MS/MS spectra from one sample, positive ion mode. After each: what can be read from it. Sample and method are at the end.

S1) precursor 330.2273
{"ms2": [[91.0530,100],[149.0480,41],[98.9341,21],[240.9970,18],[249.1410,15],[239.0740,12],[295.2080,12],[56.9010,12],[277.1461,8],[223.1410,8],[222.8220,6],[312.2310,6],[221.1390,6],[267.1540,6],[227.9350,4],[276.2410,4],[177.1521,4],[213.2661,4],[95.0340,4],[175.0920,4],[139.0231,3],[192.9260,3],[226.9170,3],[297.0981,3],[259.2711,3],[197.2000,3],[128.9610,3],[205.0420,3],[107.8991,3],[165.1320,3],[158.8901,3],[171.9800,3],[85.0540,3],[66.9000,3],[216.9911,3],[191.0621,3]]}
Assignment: Ion formula probably C17H32NO5+. RT = 2.3 min

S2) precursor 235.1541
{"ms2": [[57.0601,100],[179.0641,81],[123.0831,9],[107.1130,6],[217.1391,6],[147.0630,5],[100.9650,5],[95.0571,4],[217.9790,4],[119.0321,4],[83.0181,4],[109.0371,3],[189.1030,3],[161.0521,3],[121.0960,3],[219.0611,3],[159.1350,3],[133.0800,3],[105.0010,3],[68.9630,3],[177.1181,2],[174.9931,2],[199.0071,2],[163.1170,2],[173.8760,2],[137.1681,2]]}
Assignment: Composition C11H23O5+; not identified further. This scan alone may not settle the call. RT = 2.3 min

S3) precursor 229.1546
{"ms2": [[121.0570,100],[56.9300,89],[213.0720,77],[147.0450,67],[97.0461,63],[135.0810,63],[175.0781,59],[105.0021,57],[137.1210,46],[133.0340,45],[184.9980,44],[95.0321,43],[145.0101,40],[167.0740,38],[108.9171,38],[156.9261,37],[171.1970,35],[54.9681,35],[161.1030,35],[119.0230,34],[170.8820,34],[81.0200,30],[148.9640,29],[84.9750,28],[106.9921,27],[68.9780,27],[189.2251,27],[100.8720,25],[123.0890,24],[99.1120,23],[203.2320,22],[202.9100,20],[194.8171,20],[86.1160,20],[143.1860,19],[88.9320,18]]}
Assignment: Ion formula probably C11H21N2O3+. This scan alone may not settle the call. Much of the strong signal is not assigned to this ion. RT = 2.3 min

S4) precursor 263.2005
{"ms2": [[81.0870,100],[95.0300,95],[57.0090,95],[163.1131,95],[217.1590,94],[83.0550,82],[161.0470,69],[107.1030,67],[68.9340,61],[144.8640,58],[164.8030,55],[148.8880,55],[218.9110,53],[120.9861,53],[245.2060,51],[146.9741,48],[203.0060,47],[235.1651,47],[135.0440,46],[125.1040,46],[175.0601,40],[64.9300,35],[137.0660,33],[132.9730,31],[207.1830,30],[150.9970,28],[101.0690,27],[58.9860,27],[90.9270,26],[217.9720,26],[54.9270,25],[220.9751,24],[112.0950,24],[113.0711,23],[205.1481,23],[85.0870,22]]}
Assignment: Ion formula probably C17H27O2+. Much of the strong signal is not assigned to this ion. RT = 2.3 min

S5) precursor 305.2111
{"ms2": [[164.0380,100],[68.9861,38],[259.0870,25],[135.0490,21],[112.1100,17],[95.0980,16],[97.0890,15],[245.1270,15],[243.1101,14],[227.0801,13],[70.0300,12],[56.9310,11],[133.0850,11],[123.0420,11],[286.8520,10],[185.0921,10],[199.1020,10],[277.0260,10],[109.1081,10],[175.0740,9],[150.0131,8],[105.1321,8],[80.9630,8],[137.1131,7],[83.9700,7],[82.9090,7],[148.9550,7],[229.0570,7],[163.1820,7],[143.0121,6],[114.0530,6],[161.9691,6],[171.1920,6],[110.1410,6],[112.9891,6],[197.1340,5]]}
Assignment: Ion formula probably C19H29O3+. Much of the strong signal is not assigned to this ion. RT = 2.3 min

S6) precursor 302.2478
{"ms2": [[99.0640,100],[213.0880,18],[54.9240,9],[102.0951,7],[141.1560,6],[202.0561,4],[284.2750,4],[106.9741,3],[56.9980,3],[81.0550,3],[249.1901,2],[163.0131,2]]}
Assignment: Ion formula probably C20H32NO+. Much of the strong signal is not assigned to this ion. RT = 2.3 min

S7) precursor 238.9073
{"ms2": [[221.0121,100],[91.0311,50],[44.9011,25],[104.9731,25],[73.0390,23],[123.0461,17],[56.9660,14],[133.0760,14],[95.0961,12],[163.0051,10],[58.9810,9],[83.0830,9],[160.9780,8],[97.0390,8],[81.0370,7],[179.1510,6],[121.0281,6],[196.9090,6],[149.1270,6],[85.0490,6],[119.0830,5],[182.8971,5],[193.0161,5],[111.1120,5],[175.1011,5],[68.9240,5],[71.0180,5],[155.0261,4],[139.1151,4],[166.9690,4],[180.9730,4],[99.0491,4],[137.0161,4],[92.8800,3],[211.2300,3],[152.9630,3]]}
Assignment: No formula scored well. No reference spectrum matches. RT = 2.3 min

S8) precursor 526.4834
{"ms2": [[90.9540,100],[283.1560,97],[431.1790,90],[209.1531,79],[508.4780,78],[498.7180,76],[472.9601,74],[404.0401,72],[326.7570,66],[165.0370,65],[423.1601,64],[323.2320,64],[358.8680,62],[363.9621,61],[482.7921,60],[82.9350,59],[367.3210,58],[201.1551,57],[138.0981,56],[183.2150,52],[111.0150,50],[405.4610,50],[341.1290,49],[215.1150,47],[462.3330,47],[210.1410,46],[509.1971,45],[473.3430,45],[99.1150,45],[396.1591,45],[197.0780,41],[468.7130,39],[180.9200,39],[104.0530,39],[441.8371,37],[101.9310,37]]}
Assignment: Ion formula probably C32H64NO4+. This scan alone may not settle the call. Much of the strong signal is not assigned to this ion. RT = 2.3 min

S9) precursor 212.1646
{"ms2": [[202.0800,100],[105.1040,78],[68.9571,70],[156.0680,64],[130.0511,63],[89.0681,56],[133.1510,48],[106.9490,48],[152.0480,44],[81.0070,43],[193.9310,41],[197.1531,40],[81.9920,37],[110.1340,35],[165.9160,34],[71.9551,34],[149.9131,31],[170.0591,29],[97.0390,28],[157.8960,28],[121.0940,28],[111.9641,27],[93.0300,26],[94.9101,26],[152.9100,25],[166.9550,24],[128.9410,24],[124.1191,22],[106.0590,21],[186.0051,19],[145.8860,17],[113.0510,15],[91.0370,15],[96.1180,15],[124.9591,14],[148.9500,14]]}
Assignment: Ion formula probably C12H22NO2+. RT = 2.3 min

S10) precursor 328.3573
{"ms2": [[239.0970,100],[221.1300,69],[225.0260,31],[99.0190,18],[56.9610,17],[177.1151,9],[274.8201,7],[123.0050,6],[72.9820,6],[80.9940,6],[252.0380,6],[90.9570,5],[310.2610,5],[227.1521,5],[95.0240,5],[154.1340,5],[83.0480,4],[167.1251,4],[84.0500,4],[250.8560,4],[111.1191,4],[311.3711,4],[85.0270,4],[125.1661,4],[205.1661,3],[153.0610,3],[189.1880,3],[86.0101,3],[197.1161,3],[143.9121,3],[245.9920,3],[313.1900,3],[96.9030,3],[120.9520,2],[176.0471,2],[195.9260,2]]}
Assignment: No formula scored well. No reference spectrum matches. RT = 2.3 min

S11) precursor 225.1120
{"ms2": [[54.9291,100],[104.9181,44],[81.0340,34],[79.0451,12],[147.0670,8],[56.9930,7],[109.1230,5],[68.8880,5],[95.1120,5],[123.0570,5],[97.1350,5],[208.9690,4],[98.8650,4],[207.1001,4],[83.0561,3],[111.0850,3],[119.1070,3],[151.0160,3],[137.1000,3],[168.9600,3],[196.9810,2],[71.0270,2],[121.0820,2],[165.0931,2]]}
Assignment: Composition C12H17O4+; not identified further. This scan alone may not settle the call. RT = 2.3 min

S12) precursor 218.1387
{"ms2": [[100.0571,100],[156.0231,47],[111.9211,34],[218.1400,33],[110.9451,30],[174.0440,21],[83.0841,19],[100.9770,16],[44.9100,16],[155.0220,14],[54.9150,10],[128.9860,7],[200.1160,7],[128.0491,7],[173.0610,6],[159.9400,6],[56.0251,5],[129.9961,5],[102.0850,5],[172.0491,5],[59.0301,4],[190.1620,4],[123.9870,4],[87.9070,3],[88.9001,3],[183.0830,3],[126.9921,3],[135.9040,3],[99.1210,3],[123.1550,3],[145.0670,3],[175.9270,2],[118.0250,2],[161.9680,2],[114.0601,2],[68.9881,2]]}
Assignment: Ion formula probably C10H20NO4+. Much of the strong signal is not assigned to this ion. RT = 2.3 min

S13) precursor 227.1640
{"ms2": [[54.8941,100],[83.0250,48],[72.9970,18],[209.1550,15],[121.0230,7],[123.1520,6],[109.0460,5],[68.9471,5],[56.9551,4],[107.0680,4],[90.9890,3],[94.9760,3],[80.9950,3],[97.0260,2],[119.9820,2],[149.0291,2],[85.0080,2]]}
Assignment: Composition C13H23O3+; not identified further. This scan alone may not settle the call. Much of the strong signal is not assigned to this ion. RT = 2.3 min

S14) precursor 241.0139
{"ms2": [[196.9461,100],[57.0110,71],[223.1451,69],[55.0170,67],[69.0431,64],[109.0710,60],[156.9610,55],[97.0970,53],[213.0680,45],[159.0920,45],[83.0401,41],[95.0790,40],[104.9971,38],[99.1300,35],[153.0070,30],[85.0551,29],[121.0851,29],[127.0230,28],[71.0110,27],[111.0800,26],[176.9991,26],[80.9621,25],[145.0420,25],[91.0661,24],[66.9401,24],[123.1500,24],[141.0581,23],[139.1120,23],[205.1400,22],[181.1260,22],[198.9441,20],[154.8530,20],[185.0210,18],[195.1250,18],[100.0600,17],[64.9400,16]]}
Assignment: No formula scored well. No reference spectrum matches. RT = 2.3 min

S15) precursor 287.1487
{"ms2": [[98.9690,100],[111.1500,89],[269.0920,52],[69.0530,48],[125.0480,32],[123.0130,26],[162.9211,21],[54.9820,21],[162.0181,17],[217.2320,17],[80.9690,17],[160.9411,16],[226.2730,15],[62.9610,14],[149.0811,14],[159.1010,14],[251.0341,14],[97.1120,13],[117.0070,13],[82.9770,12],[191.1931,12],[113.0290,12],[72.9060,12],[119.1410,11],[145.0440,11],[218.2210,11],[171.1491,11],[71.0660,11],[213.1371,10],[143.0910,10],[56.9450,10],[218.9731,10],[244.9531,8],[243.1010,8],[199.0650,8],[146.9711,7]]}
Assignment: No formula scored well. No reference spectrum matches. RT = 2.3 min

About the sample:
Organism: Homo sapiens
Mass spectrometer: Orbitrap Eclipse
Preparation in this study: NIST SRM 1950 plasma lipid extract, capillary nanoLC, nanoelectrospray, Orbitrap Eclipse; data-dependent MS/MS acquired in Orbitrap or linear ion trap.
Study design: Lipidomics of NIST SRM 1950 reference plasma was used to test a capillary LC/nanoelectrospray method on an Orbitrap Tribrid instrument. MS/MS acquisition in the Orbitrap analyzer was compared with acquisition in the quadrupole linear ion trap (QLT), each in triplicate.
Method: MS/MS in quadrupole linear ion trap
Material: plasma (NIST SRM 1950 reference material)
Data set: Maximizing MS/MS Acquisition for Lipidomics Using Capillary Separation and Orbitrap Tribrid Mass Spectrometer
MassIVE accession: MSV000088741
